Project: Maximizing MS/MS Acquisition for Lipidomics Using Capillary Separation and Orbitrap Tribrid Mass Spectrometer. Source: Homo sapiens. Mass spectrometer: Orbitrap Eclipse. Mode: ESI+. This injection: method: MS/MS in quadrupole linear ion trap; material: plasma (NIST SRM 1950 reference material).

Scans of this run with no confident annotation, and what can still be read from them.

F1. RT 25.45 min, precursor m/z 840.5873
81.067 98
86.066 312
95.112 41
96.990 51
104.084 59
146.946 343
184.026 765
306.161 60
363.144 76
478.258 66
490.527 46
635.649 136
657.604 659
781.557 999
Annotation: Ion formula probably C48H84NNaO7P+. Another ion of the same compound would help confirm this.

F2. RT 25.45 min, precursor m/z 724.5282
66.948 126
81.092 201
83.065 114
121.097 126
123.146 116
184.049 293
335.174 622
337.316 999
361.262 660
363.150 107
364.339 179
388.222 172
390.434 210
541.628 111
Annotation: Ion formula probably C41H75NO7P+.

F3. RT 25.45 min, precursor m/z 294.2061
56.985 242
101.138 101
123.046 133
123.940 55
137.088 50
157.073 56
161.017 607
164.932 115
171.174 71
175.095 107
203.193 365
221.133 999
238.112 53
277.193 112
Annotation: Ion formula probably C17H28NO3+. Much of the strong signal is not assigned to this ion.

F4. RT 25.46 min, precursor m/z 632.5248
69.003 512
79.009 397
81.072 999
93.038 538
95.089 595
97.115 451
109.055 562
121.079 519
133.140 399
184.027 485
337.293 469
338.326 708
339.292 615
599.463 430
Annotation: Ion formula probably C39H70NO5+. Much of the strong signal is not assigned to this ion.

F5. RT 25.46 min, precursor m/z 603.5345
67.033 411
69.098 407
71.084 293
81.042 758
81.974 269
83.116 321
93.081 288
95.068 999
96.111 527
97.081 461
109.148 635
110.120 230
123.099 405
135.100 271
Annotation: Ion formula probably C39H71O4+. Much of the strong signal is not assigned to this ion.

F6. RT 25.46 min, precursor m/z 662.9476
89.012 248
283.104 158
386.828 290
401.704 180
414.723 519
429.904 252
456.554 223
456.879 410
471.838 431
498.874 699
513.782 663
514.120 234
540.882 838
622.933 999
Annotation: Likely inorganic or metal-containing ion.

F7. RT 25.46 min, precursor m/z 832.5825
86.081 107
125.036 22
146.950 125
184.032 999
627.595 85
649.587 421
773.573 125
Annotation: The ion is C48H83NO8P+. A better scan would help confirm this.

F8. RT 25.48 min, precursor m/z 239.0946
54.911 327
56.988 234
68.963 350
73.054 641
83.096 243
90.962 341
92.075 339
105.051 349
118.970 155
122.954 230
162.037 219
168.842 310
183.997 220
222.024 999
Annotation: Unknown.

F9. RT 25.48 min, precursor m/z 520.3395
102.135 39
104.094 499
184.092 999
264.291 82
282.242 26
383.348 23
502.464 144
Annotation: The ion is C26H51NO7P+. A better scan would help confirm this. Much of the strong signal is not assigned to this ion.

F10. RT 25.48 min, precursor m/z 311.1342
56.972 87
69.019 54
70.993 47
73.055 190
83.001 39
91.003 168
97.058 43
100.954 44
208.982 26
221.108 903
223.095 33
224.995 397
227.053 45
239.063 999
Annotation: Likely siloxane background ion. A better scan would help confirm this.

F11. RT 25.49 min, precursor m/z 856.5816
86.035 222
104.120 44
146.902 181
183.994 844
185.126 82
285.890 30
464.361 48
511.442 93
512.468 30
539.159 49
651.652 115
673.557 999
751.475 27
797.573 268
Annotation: The ion is C48H84NNaO8P+. A better scan would help confirm this.

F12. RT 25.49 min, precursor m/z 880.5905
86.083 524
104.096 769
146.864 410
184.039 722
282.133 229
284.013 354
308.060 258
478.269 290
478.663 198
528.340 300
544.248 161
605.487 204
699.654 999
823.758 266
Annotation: Ion formula probably C45H87NO13P+. A better scan would help confirm this.

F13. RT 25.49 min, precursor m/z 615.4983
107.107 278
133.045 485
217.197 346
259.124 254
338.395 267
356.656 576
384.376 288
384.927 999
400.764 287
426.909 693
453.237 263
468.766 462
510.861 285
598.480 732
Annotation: Ion formula probably C39H67O5+. A better scan would help confirm this. Much of the strong signal is not assigned to this ion.

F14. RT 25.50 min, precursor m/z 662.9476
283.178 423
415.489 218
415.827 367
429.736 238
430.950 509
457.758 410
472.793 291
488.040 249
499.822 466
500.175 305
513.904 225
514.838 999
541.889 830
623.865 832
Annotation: Likely inorganic or metal-containing ion.

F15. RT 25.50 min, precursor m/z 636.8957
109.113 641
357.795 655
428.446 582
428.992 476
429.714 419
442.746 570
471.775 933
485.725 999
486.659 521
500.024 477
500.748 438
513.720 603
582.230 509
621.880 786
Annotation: Likely inorganic or metal-containing ion.

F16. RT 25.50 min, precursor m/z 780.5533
146.944 423 CHNaO5P+
184.070 999
465.268 38
575.576 335 C39H75O2+
597.553 946
721.528 407
Annotation: Ion formula probably C42H80NNaO8P+. Another ion of the same compound would help confirm this.

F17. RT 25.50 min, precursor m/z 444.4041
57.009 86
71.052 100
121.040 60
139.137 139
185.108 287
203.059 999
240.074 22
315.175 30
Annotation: Ion formula probably C26H54NO4+. A better scan would help confirm this.

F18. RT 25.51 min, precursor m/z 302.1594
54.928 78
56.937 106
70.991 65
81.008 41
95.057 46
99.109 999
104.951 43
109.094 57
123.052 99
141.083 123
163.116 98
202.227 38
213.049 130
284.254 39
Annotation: The ion is C14H24NO6+. A better scan would help confirm this. Much of the strong signal is not assigned to this ion.

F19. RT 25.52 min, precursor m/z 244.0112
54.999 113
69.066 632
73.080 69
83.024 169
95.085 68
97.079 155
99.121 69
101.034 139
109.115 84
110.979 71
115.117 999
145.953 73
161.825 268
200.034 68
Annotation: Not annotated.

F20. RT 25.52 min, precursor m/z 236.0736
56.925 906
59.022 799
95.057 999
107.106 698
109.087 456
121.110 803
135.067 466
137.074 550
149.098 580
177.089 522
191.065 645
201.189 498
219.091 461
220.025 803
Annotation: No confident match or formula.

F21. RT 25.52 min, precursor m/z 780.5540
71.064 21
86.114 185
104.124 21
146.956 399
148.020 28
184.049 999
185.066 114
466.330 23
575.606 27
576.580 269
597.615 111
598.575 781 C37H76NO4+ (loss of C5H4NaO4P)
721.479 32
722.584 380
Annotation: Tentatively the lipid PC 34:2 (C42H80NO8P, [M+Na]+). Another ion of the same compound would help confirm this.

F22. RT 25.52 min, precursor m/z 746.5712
79.039 59 C2H7O3+
81.055 56
93.100 70
95.067 64
146.961 112
184.112 999 C13H14N+
185.079 239
186.038 93
266.303 93
287.315 62
288.250 57
364.298 311 C26H38N+
385.357 948
624.511 185 C37H71NO4P+ (loss of C4H10O4)
Annotation: Tentatively the lipid PC 33:1 (C41H80NO8P, [M+H]+). A better scan would help confirm this.

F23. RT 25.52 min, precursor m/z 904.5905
79.111 74
85.960 100
93.105 54
94.998 143 CH3O5+
184.144 363
253.100 51 C20H13+
276.161 49
277.233 53
304.062 68
305.815 52
341.290 386
343.311 89
601.390 56
627.485 999 C39H65NO5+•
Annotation: Ion formula probably C47H87NO13P+. A better scan would help confirm this.

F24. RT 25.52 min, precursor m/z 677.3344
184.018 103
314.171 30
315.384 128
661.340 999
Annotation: Tentative formulas, best first: C36H53O10S+ (56% of fragment height).

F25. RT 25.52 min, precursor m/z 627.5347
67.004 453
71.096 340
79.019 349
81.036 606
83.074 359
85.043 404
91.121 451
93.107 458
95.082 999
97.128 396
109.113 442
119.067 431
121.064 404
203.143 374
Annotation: Ion formula probably C41H71O4+.

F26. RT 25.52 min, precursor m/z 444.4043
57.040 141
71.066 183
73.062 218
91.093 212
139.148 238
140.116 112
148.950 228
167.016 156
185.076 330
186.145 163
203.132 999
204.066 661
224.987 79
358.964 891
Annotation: Ion formula probably C26H54NO4+. Much of the strong signal is not assigned to this ion.

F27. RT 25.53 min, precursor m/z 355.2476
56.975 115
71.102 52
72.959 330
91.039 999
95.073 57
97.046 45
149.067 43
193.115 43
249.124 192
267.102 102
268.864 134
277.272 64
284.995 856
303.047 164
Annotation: Ion formula probably C20H35O5+. Much of the strong signal is not assigned to this ion.

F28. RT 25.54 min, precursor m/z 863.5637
80.996 124 C4HO2+
95.065 128
109.108 154
123.129 135
184.101 810
185.069 273
194.074 126
387.016 158
426.202 122 C25H30O6+•
478.407 143
491.584 125
522.471 123
604.516 999
804.436 142
Annotation: Ion formula probably C45H84O13P+. Another ion of the same compound would help confirm this.

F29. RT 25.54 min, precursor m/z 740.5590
81.095 40
85.981 75
91.054 40
147.023 52
184.037 999 C4H11NO5P+
185.039 344
186.083 199
187.109 38
313.282 190
314.364 121
558.589 96
600.594 468
601.042 61
682.507 147
Annotation: Likely the lipid PC O-34:4 (C42H78NO7P, [M+H]+). A better scan would help confirm this.
